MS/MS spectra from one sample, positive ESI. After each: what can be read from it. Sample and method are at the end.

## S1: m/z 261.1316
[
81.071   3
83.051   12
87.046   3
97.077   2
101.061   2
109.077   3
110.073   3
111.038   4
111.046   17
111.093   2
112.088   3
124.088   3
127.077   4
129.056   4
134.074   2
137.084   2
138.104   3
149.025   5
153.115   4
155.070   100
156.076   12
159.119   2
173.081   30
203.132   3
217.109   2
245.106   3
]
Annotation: Likely magnesium adduct ion: MgC12H19N3O2+. Confidence 0.65. It comes off at 484 s.

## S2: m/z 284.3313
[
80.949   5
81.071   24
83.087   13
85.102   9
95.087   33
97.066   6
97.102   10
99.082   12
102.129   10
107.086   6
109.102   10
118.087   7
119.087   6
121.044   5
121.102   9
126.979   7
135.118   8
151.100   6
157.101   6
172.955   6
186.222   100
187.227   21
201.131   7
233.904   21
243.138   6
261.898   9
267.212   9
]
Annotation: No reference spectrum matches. Candidate ion formulas, none certain: C19H42N+ (61% of fragment height). Under C19H42N+: assigned ions: 186.222 C12H28N+, 102.129 C6H16N+, 97.102 C7H13+, 85.102 C6H13+, 83.087 C6H11+. It comes off at 487 s.

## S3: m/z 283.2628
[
80.949   6
81.070   43 C6H9+
83.087   49 C6H11+
85.077   5
85.102   21 C6H13+
89.061   22
93.066   5
93.071   19 C7H9+
95.086   61 C7H11+
97.066   20 C6H9O+
97.102   63 C7H13+
99.082   18 C6H11O+
102.129   6
107.087   30 C8H11+
109.102   33 C8H13+
110.106   5
111.082   7 C7H11O+
111.118   20 C8H15+
116.973   6
118.088   6
121.102   34 C9H13+
123.118   15 C9H15+
133.087   5
135.117   41 C10H15+
139.113   22 C9H15O+
145.102   5
149.133   29 C11H17+
153.129   17 C10H17O+
163.150   19
177.166   16
181.160   5 C12H21O+
186.222   100
233.902   7
247.242   44 C18H31+
261.897   9
265.256   17 C18H33O+
]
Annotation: Ion formula C18H35O2+; adduct and structure open. This scan alone may not settle the call. Confidence 0.93. It comes off at 486 s.

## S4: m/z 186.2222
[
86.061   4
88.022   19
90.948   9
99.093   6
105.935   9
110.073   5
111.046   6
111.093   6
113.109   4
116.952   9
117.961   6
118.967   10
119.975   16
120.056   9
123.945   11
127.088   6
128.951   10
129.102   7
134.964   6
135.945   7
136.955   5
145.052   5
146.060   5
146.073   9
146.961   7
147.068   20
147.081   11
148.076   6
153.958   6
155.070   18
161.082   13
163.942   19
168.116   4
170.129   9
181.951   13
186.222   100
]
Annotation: Ion formula probably C12H28N+. Possibly formed in the source. Much of the strong signal is not assigned to this ion. It comes off at 488 s.

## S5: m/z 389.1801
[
83.050   8 C5H7O+
83.086   3
101.060   3
111.044   17 C6H7O2+
127.075   5 C7H11O2+
129.055   5 C6H9O3+
149.023   69 C8H5O3+
155.070   100 C8H11O3+
156.074   12
167.034   7 C8H7O4+
173.081   30 C8H13O4+
174.084   3
199.096   3
217.107   18 C10H17O5+
218.111   2
261.133   5 C12H21O6+
345.154   5 C16H25O8+
389.180   36 C18H29O9+ (precursor)
]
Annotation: [M+H]+ of C18H28O9; best candidate, uncertain: 1,4,7,14,17-pentaoxacyclotricosane-8,13,18,23-tetrone, O=C1CCCCC(=O)OCCOC(=O)CCCCC(=O)OCCOCCO1. Confidence 0.65. It comes off at 484 s.
Structure candidates for C18H28O9 [M+H]+, most likely first: 0.65 1,4,7,14,17-pentaoxacyclotricosane-8,13,18,23-tetrone, O=C1CCCCC(=O)OCCOC(=O)CCCCC(=O)OCCOCCO1 | 0.35 not listed

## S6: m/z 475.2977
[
87.093   3
136.163   2
155.072   26
170.119   2
173.082   3
217.110   5
251.047   72 C12H12O4P+
252.054   10 C12H13O4P+•
307.109   73 C16H20O4P+
308.117   14 C16H21O4P+•
339.754   2
363.172   100 C20H28O4P+
364.176   29
419.233   18
420.246   4
433.213   5
]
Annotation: Likely formula C28H43O4P ([M+H]+, ion C28H44O4P+). Likely class: Organic phosphoric acids and derivatives. Confidence 0.89. It comes off at 487 s.
Structure candidates for C28H43O4P [M+H]+, most likely first: 0.30 bis(2,4-ditert-butylphenyl) hydrogen phosphate, CC(C)(C)c1ccc(OP(=O)(O)Oc2ccc(C(C)(C)C)cc2C(C)(C)C)c(C(C)(C)C)c1 | 0.07 bis(2,6-ditert-butylphenyl) hydrogen phosphate, CC(C)(C)c1cccc(C(C)(C)C)c1OP(=O)(O)Oc1c(C(C)(C)C)cccc1C(C)(C)C | 0.04 CC(C)(C)CC(C)(C)c1ccc(OP(=O)(O)Oc2ccc(C(C)(C)CC(C)(C)C)cc2)cc1 | 0.03 bis(3,5-ditert-butylphenyl) hydrogen phosphate, CC(C)(C)c1cc(OP(=O)(O)Oc2cc(C(C)(C)C)cc(C(C)(C)C)c2)cc(C(C)(C)C)c1 | 0.56 not listed

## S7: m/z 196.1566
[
83.062   12 C4H7N2+
83.087   12 C6H11+
85.077   31 C4H9N2+
87.092   15 C4H11N2+
95.062   13 C5H7N2+
97.077   28 C5H9N2+
98.098   12 C6H12N+
99.093   14 C5H11N2+
109.076   29 C6H9N2+
110.072   44 C5H8N3+
111.092   58 C6H11N2+
112.087   83 C5H10N3+
113.084   40 C4H9N4+
113.108   33 C6H13N2+
113.964   14
114.103   37 C5H12N3+
114.128   20 C7H16N+
126.104   12 C6H12N3+
136.087   16 C7H10N3+
137.084   70 C6H9N4+
137.109   33 C8H13N2+
138.102   66 C7H12N3+
139.123   24 C8H15N2+
151.098   35 C7H11N4+
152.120   15 C8H14N3+
153.115   67 C7H13N4+
154.097   15
154.136   18 C8H16N3+
155.093   50
155.131   20 C7H15N4+
179.093   100
179.132   37
180.116   12
180.152   20
181.148   15
196.156   47 C9H18N5+ (precursor)
]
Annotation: Ion formula probably C9H18N5+. Confidence 0.88. It comes off at 488 s.

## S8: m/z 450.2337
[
83.050   5 C5H7O+
111.046   12 C6H7O2+
127.077   2
129.056   4 C6H9O3+
155.070   100 C8H11O3+
156.074   11
173.081   26 C8H13O4+
174.087   2
217.107   20 C10H17O5+
218.113   2
389.180   11
433.206   92 C20H33O10+
434.210   26
435.218   5
]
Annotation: Likely 1,4,7,14,17,20-hexaoxacyclohexacosane-8,13,21,26-tetrone, O=C1CCCCC(=O)OCCOCCOC(=O)CCCCC(=O)OCCOCCO1 (C20H32O10, [M+NH4]+). Likely class: Carboxylic acids and derivatives. Confidence 0.74. It comes off at 486 s.
Structure candidates for C20H32O10 [M+NH4]+, most likely first: 0.74 1,4,7,14,17,20-hexaoxacyclohexacosane-8,13,21,26-tetrone, O=C1CCCCC(=O)OCCOCCOC(=O)CCCCC(=O)OCCOCCO1 | 0.26 not listed

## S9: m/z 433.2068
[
83.050   7 C5H7O+
101.060   2
111.044   15 C6H7O2+
113.060   2
127.075   5 C7H11O2+
129.055   4 C6H9O3+
155.070   100 C8H11O3+
156.073   10
173.081   23 C8H13O4+
217.107   14 C10H17O5+
261.133   2
389.180   8 C18H29O9+
433.206   32 C20H33O10+ (precursor)
]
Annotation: [M+H]+ of C20H32O10; best candidate, uncertain: 1,4,7,14,17,20-hexaoxacyclohexacosane-8,13,21,26-tetrone, O=C1CCCCC(=O)OCCOCCOC(=O)CCCCC(=O)OCCOCCO1. Likely class: Carboxylic acids and derivatives. Confidence 0.67. It comes off at 489 s.
Structure candidates for C20H32O10 [M+H]+, most likely first: 0.67 1,4,7,14,17,20-hexaoxacyclohexacosane-8,13,21,26-tetrone, O=C1CCCCC(=O)OCCOCCOC(=O)CCCCC(=O)OCCOCCO1 | 0.33 not listed

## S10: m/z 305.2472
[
81.071   22 C6H9+
83.050   6 C5H7O+
85.077   5
89.061   6
90.978   6
95.087   30 C7H11+
107.087   6 C8H11+
109.103   31 C8H13+
112.089   7
119.087   5 C9H11+
121.102   5 C9H13+
123.117   9 C9H15+
133.102   10 C10H13+
147.118   9 C11H15+
155.072   26
159.118   7 C12H15+
161.135   7 C12H17+
173.083   5
173.135   9
177.166   9 C13H21+
185.134   5
201.164   40 C15H21+
202.170   11
217.109   9
259.221   4
259.243   36 C19H31+
260.247   6
269.226   39 C20H29+
269.815   5
270.233   5
287.236   73
288.246   8 C20H32O+•
305.247   100 C20H33O2+ (precursor)
]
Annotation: Ion formula C20H33O2+; adduct and structure open. Confidence 1.00. It comes off at 485 s.
Structure candidates for C20H32O2 [M+H]+, most likely first: 0.16 Drostanolone, CC1CC2(C)C(CCC3C4CCC(O)C4(C)CCC32)CC1=O | 0.06 CC1(C=O)CCCC2(C)C1CCC13CC(CO)C(CCC12)C3 | 0.05 CC1(C)CCCC2(C=O)C1CCC13CC(CCC12)C(C)(O)C3 | 0.04 C=CC1(C)CCC2C(O)(CCC3C(C)(C=O)CCCC32C)C1 | 0.03 Yucalexin P21, C=CC1(C)C=C2CCC3C(C)(C)C(O)CCC3(C)C2CC1O | 0.66 not listed

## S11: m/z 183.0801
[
95.050   4 C6H7O+
97.077   5
98.072   3
99.092   3
105.034   100 C7H5O+
106.037   10
109.076   2
110.072   2
111.092   6
112.051   2
112.087   9
113.108   2
113.964   19
114.103   2
114.957   4
115.964   3
116.972   5
117.980   9
118.968   3
123.092   3
124.087   4
125.071   4
125.107   5
131.974   10
132.967   2
138.102   5
140.081   2
140.118   3
141.959   4
155.974   4
159.969   4
161.970   2
166.097   3
166.134   6
177.956   3
183.080   21 C13H11O+ (precursor)
]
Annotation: [M+H]+ of C13H10O; a weak lead is Benzophenone, O=C(c1ccccc1)c1ccccc1 or something close to it. Confidence 0.55. It comes off at 485 s.
Structure candidates for C13H10O [M+H]+, most likely first: 0.50 Benzophenone, O=C(c1ccccc1)c1ccccc1 | 0.04 1-phenylhepta-3,5-diyn-1-one, CC#CC#CCC(=O)c1ccccc1 | 0.46 not listed

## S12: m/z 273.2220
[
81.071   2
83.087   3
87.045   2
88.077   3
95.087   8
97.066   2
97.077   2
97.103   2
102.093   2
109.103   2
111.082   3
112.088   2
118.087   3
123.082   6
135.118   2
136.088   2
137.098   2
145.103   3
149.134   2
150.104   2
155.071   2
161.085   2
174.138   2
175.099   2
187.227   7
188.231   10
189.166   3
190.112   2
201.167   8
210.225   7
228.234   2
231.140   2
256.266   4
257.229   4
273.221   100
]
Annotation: Ion formula probably C19H29O+. It comes off at 485 s.

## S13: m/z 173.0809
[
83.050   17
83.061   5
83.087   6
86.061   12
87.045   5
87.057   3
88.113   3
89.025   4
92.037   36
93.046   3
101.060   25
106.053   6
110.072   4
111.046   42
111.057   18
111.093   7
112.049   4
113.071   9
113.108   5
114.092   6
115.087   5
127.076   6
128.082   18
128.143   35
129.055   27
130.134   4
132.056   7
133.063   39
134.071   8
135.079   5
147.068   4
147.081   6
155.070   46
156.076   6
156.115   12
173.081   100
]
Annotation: Ion formula C8H13O4+; adduct and structure open. Possibly formed in the source. It comes off at 483 s.

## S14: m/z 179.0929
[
83.061   3
91.055   2
95.061   23 C5H7N2+
96.056   4
96.081   2
97.076   8 C5H9N2+
99.056   2
109.076   4 C6H9N2+
110.072   8 C5H8N3+
111.092   7 C6H11N2+
112.087   4 C5H10N3+
116.972   7
119.049   5
120.056   6 C6H6N3+
121.076   3
122.071   4
123.092   3
124.087   2
134.071   3
136.087   10 C7H10N3+
137.082   100 C6H9N4+
137.106   6
138.067   4
138.086   6
138.102   11
139.098   12
139.988   2
153.113   3
155.975   2
161.082   3
162.102   5
163.097   2
164.118   2
179.093   19 C8H11N4O+ (precursor)
]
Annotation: Likely formula C8H10N4O ([M+H]+, ion C8H11N4O+). Confidence 0.83. It comes off at 485 s.

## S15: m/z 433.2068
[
83.050   7 C5H7O+
101.060   2
111.044   16 C6H7O2+
113.060   2
127.075   5 C7H11O2+
129.055   4 C6H9O3+
155.070   100 C8H11O3+
156.073   10
173.081   21 C8H13O4+
217.107   15 C10H17O5+
218.110   2
261.133   2
389.180   8 C18H29O9+
433.206   31 C20H33O10+ (precursor)
]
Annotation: [M+H]+ of C20H32O10; best candidate, uncertain: 1,4,7,14,17,20-hexaoxacyclohexacosane-8,13,21,26-tetrone, O=C1CCCCC(=O)OCCOCCOC(=O)CCCCC(=O)OCCOCCO1. Confidence 0.67. It comes off at 483 s.
Structure candidates for C20H32O10 [M+H]+, most likely first: 0.67 1,4,7,14,17,20-hexaoxacyclohexacosane-8,13,21,26-tetrone, O=C1CCCCC(=O)OCCOCCOC(=O)CCCCC(=O)OCCOCCO1 | 0.33 not listed

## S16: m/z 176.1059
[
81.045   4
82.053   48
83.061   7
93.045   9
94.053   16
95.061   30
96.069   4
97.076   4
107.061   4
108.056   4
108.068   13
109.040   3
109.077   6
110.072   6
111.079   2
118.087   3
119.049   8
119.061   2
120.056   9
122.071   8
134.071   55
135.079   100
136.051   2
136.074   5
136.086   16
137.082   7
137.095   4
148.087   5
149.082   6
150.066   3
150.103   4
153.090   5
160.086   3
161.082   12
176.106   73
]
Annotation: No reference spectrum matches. Formula: undetermined. Low-mass fragments fit 109.077 C6H9N2+. It comes off at 484 s.

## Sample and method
Organism or sample type: Homo sapiens
Mass spectrometer: Q Exactive
Study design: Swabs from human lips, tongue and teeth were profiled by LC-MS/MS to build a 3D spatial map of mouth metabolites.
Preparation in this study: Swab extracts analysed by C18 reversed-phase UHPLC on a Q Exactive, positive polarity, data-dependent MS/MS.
Material: mouth swab
Method: C18 RP-UHPLC, Q Exactive, positive mode
Study: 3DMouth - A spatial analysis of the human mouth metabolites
